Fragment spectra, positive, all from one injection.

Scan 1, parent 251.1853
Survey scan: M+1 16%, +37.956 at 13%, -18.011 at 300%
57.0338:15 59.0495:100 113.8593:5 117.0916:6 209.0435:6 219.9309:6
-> Tentatively Tetrapropylene glycol, CC(O)COC(C)COC(C)COC(C)CO or a related isomer (C12H26O5, [M+H]+). Likely class: Organooxygen compounds. Confidence 0.51. RT = 390 s Energy setting: 35.
Ranked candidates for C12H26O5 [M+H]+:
- Tetrapropylene glycol, CC(O)COC(C)COC(C)COC(C)CO: 0.38
- CC(O)COCC(C)OC(C)COCC(C)O: 0.07
- 1-[2-[2-(2-hydroxypropoxy)propoxy]propoxy]propan-2-ol, CC(O)COCC(C)OCC(C)OCC(C)O: 0.06
- 3-[3-[3-(3-hydroxypropoxy)propoxy]propoxy]propan-1-ol, OCCCOCCCOCCCOCCCO: 0.04
- not listed: 0.45
Peak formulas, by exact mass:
- m/z 57.0338 C3H5O+
- m/z 59.0495 C3H7O+
- m/z 117.0916 C6H13O2+

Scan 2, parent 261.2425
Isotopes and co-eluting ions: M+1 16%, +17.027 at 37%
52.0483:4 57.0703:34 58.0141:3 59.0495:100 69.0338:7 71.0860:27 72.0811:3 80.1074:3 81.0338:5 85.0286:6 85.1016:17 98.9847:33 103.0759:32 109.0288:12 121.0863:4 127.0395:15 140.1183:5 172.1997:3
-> Tentatively 1-[2-(2-methoxyethoxy)ethoxy]decane, CCCCCCCCCCOCCOCCOC or a related isomer (C15H32O3, [M+H]+). Likely class: Organooxygen compounds. Confidence 0.63. RT = 391 s Energy setting: 35.
Ranked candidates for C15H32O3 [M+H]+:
- 1-[2-(2-methoxyethoxy)ethoxy]decane, CCCCCCCCCCOCCOCCOC: 0.63
- not listed: 0.37
Peak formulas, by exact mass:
- m/z 57.0703 C4H9+
- m/z 59.0495 C3H7O+
- m/z 69.0338 C4H5O+
- m/z 71.0860 C5H11+
- m/z 85.1016 C6H13+
- m/z 103.0759 C5H11O2+

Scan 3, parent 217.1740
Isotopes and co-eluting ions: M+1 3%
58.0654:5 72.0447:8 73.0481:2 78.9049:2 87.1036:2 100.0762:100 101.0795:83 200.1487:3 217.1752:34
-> Tentatively N-[3-(3-acetamidopropylamino)propyl]acetamide, CC(=O)NCCCNCCCNC(C)=O (C10H21N3O2, [M+H]+). What was isolated is the M+1 isotope of that ion. Confidence 0.60. RT = 391 s Energy setting: 35.

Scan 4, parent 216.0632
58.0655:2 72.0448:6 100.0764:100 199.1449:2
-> C5H15NO6P+; most likely C5H14NO6P as [M+H]+. No structure assigned. Confidence 0.85. The spectrum may be mixed. RT = 391 s Energy setting: 35.
Ranked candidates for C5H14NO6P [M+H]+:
- CC(NCCOP(=O)(O)O)C(O)O: 0.39
- glycerol-3-phosphoethanolamine, NCCOP(=O)(O)OCC(O)CO: 0.19
- glycerylphosphorylethanolamine, O=P(O)(O)N(CCO)CC(O)CO: 0.03
- not listed: 0.39
Peak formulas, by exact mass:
- m/z 72.0448 C3H6NO+
- m/z 100.0764 C5H10NO+

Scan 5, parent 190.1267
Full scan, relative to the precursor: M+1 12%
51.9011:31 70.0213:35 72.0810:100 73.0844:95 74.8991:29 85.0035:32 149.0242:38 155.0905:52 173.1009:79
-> The ion is C8H17N2O3+. What was isolated is the M+1 isotope of that ion. RT = 391 s Energy setting: 35.

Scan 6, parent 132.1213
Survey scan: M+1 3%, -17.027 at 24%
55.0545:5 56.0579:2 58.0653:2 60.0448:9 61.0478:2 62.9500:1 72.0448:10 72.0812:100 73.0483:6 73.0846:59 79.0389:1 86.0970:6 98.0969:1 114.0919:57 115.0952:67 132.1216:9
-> Best structure, with high confidence: N-acetylputrescine, CC(=O)NCCCCN (C6H14N2O, [M+H]+). Likely class: Carboximidic acids and derivatives. What was isolated is the M+1 isotope of that ion. Confidence 0.93. RT = 391 s Energy setting: 35.

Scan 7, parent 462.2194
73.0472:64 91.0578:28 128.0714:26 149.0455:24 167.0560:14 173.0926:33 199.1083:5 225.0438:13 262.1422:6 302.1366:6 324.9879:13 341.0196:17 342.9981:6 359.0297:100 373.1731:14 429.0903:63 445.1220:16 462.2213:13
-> Likely siloxane background ion. Confidence 0.95. The spectrum may be mixed. RT = 391 s Energy setting: 35.

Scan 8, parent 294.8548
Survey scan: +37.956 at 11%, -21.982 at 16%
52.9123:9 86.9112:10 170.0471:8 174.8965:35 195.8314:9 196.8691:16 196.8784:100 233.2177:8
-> Likely inorganic or metal-containing ion. A better scan would help confirm this. Confidence 0.78. RT = 392 s Energy setting: 35.

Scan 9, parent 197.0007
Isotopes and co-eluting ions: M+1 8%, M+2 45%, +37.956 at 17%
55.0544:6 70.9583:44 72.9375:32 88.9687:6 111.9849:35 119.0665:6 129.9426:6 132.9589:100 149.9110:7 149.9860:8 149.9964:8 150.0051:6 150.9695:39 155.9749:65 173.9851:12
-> Likely inorganic or metal-containing ion. Confidence 0.80. RT = 392 s Energy setting: 35.

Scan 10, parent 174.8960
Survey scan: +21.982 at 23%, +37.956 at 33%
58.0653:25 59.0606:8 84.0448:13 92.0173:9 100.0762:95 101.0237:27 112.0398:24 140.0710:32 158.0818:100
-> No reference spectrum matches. No confident formula. RT = 393 s Energy setting: 35.

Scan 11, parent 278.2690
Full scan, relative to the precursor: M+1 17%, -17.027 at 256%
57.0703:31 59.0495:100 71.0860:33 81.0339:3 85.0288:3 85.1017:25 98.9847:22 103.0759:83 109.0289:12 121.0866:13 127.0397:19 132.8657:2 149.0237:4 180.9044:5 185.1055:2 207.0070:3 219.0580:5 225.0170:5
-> Tentatively 1-[2-(2-methoxyethoxy)ethoxy]decane, CCCCCCCCCCOCCOCCOC or a related isomer (C15H32O3, [M+NH4]+). Likely class: Organooxygen compounds. Confidence 0.50. RT = 393 s Energy setting: 35.
Ranked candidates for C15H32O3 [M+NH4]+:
- 1-[2-(2-methoxyethoxy)ethoxy]decane, CCCCCCCCCCOCCOCCOC: 0.50
- 2-(1-decoxypropan-2-yloxy)ethanol, CCCCCCCCCCOCC(C)OCCO: 0.04
- not listed: 0.46
Peak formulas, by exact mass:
- m/z 57.0703 C4H9+
- m/z 59.0495 C3H7O+
- m/z 71.0860 C5H11+
- m/z 85.1017 C6H13+
- m/z 103.0759 C5H11O2+
- m/z 121.0866 C5H13O3+

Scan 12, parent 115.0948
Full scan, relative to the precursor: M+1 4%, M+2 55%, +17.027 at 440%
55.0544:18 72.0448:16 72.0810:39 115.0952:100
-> C6H12NO+; most likely C6H11NO as [M+H]+. No structure assigned. What was isolated is the M+1 isotope of that ion. Confidence 0.80. RT = 393 s Energy setting: 35.

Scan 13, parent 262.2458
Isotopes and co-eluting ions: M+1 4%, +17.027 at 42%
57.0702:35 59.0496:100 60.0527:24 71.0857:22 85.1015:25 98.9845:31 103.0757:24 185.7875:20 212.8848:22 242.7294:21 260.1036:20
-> Tentatively 1-[2-(2-methoxyethoxy)ethoxy]decane, CCCCCCCCCCOCCOCCOC or a related isomer (C15H32O3, [M+H]+). Likely class: Organooxygen compounds. What was isolated is the M+1 isotope of that ion. Confidence 0.55. RT = 393 s Energy setting: 35.

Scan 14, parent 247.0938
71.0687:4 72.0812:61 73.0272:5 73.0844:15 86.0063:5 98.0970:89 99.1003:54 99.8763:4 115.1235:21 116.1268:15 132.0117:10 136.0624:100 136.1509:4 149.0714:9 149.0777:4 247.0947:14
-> Ion formula probably C10H11N6O2+. A better scan would help confirm this. Much of the strong signal is not assigned to this ion. The spectrum may be mixed. RT = 394 s Energy setting: 35.

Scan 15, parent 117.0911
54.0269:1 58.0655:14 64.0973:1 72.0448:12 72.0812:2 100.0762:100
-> Ion formula probably C6H13O2+. May be an in-source fragment. Much of the strong signal is not assigned to this ion. The spectrum may be mixed. RT = 394 s Energy setting: 35.

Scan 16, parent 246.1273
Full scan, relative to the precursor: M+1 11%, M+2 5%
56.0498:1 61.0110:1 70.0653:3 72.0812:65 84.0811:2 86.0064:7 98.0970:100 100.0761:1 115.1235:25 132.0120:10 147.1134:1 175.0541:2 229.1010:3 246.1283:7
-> Ion formula probably C10H20N3O2S+. Confidence 0.68. RT = 394 s Energy setting: 35.
Peak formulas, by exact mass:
- m/z 72.0812 C4H10N+
- m/z 86.0064 C3H4NS+
- m/z 98.0970 C6H12N+
- m/z 115.1235 C6H15N2+
- m/z 132.0120 C4H6NO2S+
- m/z 246.1283 C10H20N3O2S+ precursor

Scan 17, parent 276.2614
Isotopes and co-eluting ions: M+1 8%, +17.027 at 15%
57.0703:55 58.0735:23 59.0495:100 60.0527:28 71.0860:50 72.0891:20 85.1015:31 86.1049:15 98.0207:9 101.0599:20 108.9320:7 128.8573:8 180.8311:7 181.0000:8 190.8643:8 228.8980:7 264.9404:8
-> C16H35O3+; most likely C16H34O3 as [M+H]+. No structure assigned. What was isolated is the M+1 isotope of that ion. Confidence 0.91. RT = 395 s Energy setting: 35.

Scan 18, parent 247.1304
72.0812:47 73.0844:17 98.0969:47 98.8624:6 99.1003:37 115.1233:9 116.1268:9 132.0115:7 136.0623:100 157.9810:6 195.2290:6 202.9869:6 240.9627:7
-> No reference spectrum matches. No confident formula. The spectrum may be mixed. RT = 395 s Energy setting: 35.

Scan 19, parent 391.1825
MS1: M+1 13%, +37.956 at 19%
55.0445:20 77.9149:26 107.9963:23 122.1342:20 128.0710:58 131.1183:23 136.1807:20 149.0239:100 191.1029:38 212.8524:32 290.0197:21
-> Ion formula probably C15H27N4O8+. Confidence 0.74. RT = 395 s Energy setting: 35.
Ranked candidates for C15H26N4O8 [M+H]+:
- alanyl-gamma-glutamyl-meso-diaminopimelic acid, CC(N)C(=O)NC(CCC(=O)NC(CCCC(N)C(=O)O)C(=O)O)C(=O)O: 0.43
- CC(N)C(=O)NC(CCC(=O)O)C(=O)NC(CCCC(N)C(=O)O)C(=O)O: 0.06
- not listed: 0.51
Peak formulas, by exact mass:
- m/z 107.9963 C4N2O2+•
- m/z 128.0710 C6H10NO2+
- m/z 131.1183 C6H15N2O+
- m/z 149.0239 C8H5O3+
- m/z 191.1029 C7H15N2O4+

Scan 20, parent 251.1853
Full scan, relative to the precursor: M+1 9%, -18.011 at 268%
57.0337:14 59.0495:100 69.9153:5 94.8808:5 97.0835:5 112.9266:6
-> Tentatively Tetrapropylene glycol, CC(O)COC(C)COC(C)COC(C)CO (C12H26O5, [M+H]+). Likely class: Organooxygen compounds. Confidence 0.65. RT = 395 s Energy setting: 35.
Ranked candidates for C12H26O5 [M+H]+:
- Tetrapropylene glycol, CC(O)COC(C)COC(C)COC(C)CO: 0.65
- CC(O)COC(C)COCC(C)OCC(C)O: 0.05
- not listed: 0.30
Peak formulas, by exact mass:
- m/z 57.0337 C3H5O+
- m/z 59.0495 C3H7O+

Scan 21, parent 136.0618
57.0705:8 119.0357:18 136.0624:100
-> The ion is C5H6N5+. A better scan would help confirm this. Confidence 0.98. RT = 396 s Energy setting: 35.
Peak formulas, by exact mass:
- m/z 119.0357 C5H3N4+ loss of NH3
- m/z 136.0624 C5H6N5+ precursor

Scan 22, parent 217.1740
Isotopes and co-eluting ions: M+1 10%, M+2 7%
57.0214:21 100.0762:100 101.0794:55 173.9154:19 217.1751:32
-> Tentatively N-[3-(3-acetamidopropylamino)propyl]acetamide, CC(=O)NCCCNCCCNC(C)=O (C10H21N3O2, [M+H]+). What was isolated is the M+1 isotope of that ion. Confidence 0.60. RT = 397 s Energy setting: 35.

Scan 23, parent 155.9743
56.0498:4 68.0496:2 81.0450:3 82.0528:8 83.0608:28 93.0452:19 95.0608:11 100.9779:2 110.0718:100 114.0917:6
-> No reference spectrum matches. No confident formula. The spectrum may be mixed. RT = 397 s Energy setting: 35.

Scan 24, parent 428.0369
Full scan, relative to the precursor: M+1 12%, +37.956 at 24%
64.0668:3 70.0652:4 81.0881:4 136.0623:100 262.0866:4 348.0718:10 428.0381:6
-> [M+H]+ of C10H15N5O10P2; probably Adenosine 5'-diphosphate, Nc1ncnc2c1ncn2C1OC(COP(=O)(O)OP(=O)(O)O)C(O)C1O or a near isomer. Likely class: Purine nucleotides. Confidence 0.72. RT = 397 s Energy setting: 35.
Ranked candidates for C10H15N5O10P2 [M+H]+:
- Adenosine 5'-diphosphate, Nc1ncnc2c1ncn2C1OC(COP(=O)(O)OP(=O)(O)O)C(O)C1O: 0.35
- Adenosine 3',5'-diphosphate, Nc1ncnc2c1ncn2C1OC(COP(=O)(O)O)C(OP(=O)(O)O)C1O: 0.06
- not listed: 0.59
Peak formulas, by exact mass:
- m/z 70.0652 C4H8N+
- m/z 136.0623 C5H6N5+
- m/z 348.0718 C10H15N5O7P+ loss of HPO3
- m/z 428.0381 C10H16N5O10P2+ precursor

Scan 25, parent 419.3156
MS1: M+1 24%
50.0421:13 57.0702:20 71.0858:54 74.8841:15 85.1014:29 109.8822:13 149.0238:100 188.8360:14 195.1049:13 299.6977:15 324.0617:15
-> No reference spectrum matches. Ranked ion formulas (unconfirmed): C26H43O4+ 0.73. If right, neutral C26H42O4, [M+H]+. Assuming C26H43O4+: peaks explained: 149.0238 C8H5O3+, 85.1014 C6H13+, 71.0858 C5H11+, 57.0702 C4H9+. RT = 397 s Energy setting: 35.

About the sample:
Sample origin: Vibrio cholerae
Instrument: Thermo Fusion Orbitrap
Study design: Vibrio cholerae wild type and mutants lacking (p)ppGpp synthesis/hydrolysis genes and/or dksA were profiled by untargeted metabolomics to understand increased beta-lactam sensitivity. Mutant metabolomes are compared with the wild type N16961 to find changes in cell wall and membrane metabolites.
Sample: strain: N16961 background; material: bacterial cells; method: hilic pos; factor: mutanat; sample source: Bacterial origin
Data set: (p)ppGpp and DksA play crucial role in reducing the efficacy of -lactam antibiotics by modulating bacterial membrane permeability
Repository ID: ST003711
